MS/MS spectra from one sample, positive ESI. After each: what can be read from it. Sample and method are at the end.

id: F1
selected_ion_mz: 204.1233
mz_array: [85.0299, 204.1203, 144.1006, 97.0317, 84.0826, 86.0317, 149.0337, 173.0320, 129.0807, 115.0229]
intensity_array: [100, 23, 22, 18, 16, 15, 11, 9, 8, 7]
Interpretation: Composition C9H18NO4+; not identified further. Retention time: 0.3 min.

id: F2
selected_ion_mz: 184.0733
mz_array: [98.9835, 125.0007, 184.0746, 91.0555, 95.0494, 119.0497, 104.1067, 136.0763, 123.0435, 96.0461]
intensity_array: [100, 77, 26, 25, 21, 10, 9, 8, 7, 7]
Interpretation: Composition C5H15NO4P+; not identified further. This scan alone may not settle the call. Estimated probability 0.97. Retention time: 0.3 min.
Peak formulas, by exact mass: 184.0746 = C5H15NO4P+ precursor; 125.0007 = C2H6O4P+ (C3H9N lost); 104.1067 = C5H14NO+ (HPO3 lost); 98.9835 = H4O4P+ (C5H11N lost)

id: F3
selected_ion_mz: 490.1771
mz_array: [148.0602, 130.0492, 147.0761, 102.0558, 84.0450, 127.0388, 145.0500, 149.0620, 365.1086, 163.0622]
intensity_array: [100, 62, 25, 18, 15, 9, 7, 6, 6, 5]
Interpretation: Likely magnesium adduct ion: MgC17H30N4O11+. Estimated probability 0.56. Retention time: 0.3 min.

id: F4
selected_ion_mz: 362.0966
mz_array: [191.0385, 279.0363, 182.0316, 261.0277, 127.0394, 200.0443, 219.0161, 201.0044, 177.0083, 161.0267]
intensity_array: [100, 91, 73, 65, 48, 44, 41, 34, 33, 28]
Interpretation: Losses from the precursor: C6H10O5 to 200.0443. Fragments with one fitting formula: 127.0394 C6H7O3+. Retention time: 0.4 min.

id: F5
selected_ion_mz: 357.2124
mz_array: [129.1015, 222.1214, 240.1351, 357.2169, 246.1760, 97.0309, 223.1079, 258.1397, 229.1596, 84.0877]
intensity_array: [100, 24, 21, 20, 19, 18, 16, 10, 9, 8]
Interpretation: Ion C16H29N4O5+, likely [M+H]+ of C16H28N4O5; structure open. This scan alone may not settle the call. Estimated probability 0.71. Retention time: 0.6 min.
Peak formulas, by exact mass: 357.2169 = C16H29N4O5+ precursor; 240.1351 = C11H18N3O3+; 223.1079 = C11H15N2O3+; 129.1015 = C6H13N2O+

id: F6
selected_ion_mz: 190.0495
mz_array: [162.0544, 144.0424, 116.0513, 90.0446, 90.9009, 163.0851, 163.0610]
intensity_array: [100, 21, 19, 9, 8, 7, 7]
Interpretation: [M+H]+ of C10H7NO3, probably Kynurenic acid, O=C(O)c1cc(=O)c2ccccc2[nH]1. This scan alone may not settle the call. Estimated probability 0.75. Retention time: 1.3 min.
Possible structures for C10H7NO3 [M+H]+ (probability): Kynurenic acid, O=C(O)c1cc(=O)c2ccccc2[nH]1 (75%); 8-hydroxy-2-quinolinecarboxylic acid, O=C(O)c1ccc2cccc(O)c2n1 (3%); something else (22%)
Peak formulas, by exact mass: 162.0544 = C9H8NO2+ (CO lost)

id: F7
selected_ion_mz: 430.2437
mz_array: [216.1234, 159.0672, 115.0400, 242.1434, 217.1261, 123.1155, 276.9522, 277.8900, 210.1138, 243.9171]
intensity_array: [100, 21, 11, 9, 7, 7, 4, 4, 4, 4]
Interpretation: Best ion formula, uncertain: C21H36NO8+. This scan alone may not settle the call. Estimated probability 0.80. Retention time: 3.4 min.
Peak formulas, by exact mass: 216.1234 = C10H18NO4+; 159.0672 = C10H9NO+•

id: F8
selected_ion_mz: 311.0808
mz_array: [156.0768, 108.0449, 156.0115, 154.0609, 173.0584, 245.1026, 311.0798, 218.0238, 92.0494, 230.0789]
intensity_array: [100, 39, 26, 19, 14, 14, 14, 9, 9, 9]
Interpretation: [M+H]+ of C12H14N4O4S, probably Sulfadimethoxine, COc1cc(NS(=O)(=O)c2ccc(N)cc2)nc(OC)n1. Likely class: Benzene and substituted derivatives. Estimated probability 0.78. Retention time: 3.9 min.
Possible structures for C12H14N4O4S [M+H]+ (probability): Sulfadimethoxine, COc1cc(NS(=O)(=O)c2ccc(N)cc2)nc(OC)n1 (78%); sulphamoprine, COc1cc(OC)nc(NS(=O)(=O)c2ccc(N)cc2)n1 (9%); Sulfadoxine, COc1ncnc(NS(=O)(=O)c2ccc(N)cc2)c1OC (5%); something else (8%)
Peak formulas, by exact mass: 311.0798 = C12H15N4O4S+ precursor; 245.1026 = C12H13N4O2+ (H2O2S lost); 218.0238 = C6H8N3O4S+ (C6H7N lost); 173.0584 = C9H7N3O+•; 156.0768 = C6H10N3O2+; 156.0115 = C6H6NO2S+; 154.0609 = C6H8N3O2+; 108.0449 = C6H6NO+; 92.0494 = C6H6N+

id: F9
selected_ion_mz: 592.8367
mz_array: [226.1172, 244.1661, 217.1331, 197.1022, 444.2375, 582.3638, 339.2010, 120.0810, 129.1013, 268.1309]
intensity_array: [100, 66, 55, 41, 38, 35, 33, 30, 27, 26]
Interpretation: Fragments with one fitting formula: 120.0810 C8H10N+. Retention time: 4.0 min.

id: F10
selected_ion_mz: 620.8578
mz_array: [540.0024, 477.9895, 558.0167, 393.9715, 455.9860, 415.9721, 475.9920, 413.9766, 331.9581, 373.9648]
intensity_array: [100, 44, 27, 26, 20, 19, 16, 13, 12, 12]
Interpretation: Likely inorganic or metal-containing ion. Estimated probability 0.80. Retention time: 4.2 min.

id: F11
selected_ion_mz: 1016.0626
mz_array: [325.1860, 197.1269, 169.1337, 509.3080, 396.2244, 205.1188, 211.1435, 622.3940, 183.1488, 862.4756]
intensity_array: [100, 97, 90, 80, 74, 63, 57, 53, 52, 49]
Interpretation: Fragments with one fitting formula: 169.1337 C9H17N2O+. Retention time: 4.6 min.

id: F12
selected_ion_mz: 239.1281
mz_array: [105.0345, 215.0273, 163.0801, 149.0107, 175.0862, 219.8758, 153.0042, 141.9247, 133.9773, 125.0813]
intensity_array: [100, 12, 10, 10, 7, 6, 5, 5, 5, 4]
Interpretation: Composition C13H19O4+; not identified further. This scan alone may not settle the call. Retention time: 4.6 min.

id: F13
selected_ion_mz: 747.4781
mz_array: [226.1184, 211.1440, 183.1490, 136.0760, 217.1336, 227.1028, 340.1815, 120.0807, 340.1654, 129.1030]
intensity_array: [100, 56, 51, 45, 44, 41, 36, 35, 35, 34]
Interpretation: Fragments with one fitting formula: 136.0760 C8H10NO+, 129.1030 C6H13N2O+, 120.0807 C8H10N+. Retention time: 4.7 min.

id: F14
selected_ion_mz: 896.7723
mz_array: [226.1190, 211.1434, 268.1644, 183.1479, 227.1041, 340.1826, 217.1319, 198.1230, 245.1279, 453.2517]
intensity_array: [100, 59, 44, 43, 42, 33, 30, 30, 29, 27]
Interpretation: Unassigned. Retention time: 4.7 min.

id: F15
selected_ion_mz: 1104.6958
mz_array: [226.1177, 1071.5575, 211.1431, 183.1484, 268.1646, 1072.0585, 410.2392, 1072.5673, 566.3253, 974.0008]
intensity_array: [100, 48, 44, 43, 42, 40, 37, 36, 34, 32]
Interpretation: Unassigned. Retention time: 4.8 min.

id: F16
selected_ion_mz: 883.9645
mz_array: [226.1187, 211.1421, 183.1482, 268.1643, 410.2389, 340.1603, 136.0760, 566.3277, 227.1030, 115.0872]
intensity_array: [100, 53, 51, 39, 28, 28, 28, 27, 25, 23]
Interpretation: Fragments with one fitting formula: 136.0760 C8H10NO+, 115.0872 C5H11N2O+. Retention time: 4.8 min.

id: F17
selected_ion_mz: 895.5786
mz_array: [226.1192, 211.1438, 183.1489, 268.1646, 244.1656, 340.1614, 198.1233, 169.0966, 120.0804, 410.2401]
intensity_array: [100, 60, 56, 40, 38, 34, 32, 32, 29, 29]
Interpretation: Fragments with one fitting formula: 120.0804 C8H10N+. Retention time: 4.8 min.

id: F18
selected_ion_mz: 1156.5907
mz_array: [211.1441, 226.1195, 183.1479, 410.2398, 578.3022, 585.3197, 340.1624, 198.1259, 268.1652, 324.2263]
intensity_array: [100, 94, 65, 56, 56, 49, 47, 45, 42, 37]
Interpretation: No confident match or formula. Retention time: 4.8 min.

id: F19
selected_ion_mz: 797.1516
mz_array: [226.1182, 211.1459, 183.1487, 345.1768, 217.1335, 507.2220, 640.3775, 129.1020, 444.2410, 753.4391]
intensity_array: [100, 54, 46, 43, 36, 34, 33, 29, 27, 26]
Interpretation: Unassigned. Retention time: 4.9 min.

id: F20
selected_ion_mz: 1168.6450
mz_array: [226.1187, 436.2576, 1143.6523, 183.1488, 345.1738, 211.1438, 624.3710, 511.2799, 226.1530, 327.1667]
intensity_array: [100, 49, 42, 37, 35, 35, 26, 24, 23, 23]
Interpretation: No confident match or formula. Retention time: 5.0 min.

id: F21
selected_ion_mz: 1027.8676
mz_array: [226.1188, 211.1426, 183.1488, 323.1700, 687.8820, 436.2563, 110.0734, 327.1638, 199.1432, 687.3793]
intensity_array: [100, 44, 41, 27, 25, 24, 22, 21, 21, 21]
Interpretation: Unassigned. Retention time: 5.0 min.

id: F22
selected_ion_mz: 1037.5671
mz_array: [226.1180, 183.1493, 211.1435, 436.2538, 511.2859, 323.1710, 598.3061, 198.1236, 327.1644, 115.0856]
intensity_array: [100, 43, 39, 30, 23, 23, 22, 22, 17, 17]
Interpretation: No annotation. Retention time: 5.0 min.

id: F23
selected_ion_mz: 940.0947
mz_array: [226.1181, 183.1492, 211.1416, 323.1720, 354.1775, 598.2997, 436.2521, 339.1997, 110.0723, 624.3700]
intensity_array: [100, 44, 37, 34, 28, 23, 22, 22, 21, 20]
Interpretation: Unassigned. Retention time: 5.0 min.

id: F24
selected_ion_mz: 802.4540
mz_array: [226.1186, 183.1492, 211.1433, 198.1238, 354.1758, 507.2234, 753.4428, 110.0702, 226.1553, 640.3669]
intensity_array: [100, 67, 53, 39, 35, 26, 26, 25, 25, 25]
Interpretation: Unassigned. Retention time: 5.1 min.

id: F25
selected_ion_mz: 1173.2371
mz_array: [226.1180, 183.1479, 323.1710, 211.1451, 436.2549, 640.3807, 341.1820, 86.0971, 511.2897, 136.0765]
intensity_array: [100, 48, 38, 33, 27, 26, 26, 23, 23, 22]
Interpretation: Fragments with one fitting formula: 136.0765 C8H10NO+, 86.0971 C5H12N+. Retention time: 5.1 min.

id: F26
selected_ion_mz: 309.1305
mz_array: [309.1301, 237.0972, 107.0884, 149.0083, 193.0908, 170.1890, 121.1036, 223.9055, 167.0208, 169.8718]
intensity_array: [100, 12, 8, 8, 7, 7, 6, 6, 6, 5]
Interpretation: Best ion formula, uncertain: C14H22NaO6+. Another ion of the same compound would help confirm this. Retention time: 5.1 min.

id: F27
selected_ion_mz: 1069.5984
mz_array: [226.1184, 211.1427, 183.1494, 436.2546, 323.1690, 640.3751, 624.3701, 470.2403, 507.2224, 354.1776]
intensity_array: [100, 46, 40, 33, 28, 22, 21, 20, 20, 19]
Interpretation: Unknown. Retention time: 5.2 min.

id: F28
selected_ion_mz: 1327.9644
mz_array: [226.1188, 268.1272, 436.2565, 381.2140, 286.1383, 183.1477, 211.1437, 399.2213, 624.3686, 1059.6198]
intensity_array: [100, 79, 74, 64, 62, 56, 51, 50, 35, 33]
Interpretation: Unassigned. Retention time: 5.2 min.

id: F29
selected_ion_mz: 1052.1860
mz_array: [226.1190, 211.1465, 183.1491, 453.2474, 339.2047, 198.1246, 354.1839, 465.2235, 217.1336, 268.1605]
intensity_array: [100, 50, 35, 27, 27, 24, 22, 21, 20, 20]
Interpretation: Not annotated. Retention time: 5.4 min.

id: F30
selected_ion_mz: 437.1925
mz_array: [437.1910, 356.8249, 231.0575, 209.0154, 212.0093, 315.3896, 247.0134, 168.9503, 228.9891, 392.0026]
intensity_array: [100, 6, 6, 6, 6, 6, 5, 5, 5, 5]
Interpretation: Best ion formula, uncertain: C24H30NaO6+. Another ion of the same compound would help confirm this. Retention time: 5.8 min.

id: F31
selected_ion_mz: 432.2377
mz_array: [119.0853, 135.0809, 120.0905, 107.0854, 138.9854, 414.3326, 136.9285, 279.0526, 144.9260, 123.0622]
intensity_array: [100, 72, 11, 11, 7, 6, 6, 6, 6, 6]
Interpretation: Composition C24H34NO6+; not identified further. This scan alone may not settle the call. Estimated probability 0.97. Retention time: 5.8 min.
Peak formulas, by exact mass: 135.0809 = C9H11O+; 119.0853 = C9H11+; 107.0854 = C8H11+

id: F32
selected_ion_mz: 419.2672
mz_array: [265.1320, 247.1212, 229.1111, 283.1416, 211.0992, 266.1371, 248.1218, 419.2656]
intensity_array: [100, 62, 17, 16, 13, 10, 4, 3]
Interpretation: Candidate ion formulas, none certain: C20H40N2O5P+, score 0.12. Retention time: 6.1 min.

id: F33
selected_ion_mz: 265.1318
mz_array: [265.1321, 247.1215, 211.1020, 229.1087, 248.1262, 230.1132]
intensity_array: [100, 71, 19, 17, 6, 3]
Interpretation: Best ion formula, uncertain: C17H17N2O+. This scan alone may not settle the call. Retention time: 6.1 min.

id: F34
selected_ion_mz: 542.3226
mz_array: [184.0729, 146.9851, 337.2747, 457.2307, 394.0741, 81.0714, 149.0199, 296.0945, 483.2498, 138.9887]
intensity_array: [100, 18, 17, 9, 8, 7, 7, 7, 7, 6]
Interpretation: Likely the lipid LPC 20:5 (C28H48NO7P, [M+H]+). Estimated probability 0.73. Retention time: 6.3 min.
Peak formulas, by exact mass: 483.2498 = C25H40O7P+ (C3H9N lost); 337.2747 = C21H37O3+; 184.0729 = C5H15NO4P+; 146.9851 = C4H4O4P+

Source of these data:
Source: Homo sapiens
Instrument: maXis
Material: breast milk
Clinical group: healthy
Extract: methanol-water (4:1)
Method: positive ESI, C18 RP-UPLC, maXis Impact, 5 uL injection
Tags: breast milk, GNPS, SEED CMI
MassIVE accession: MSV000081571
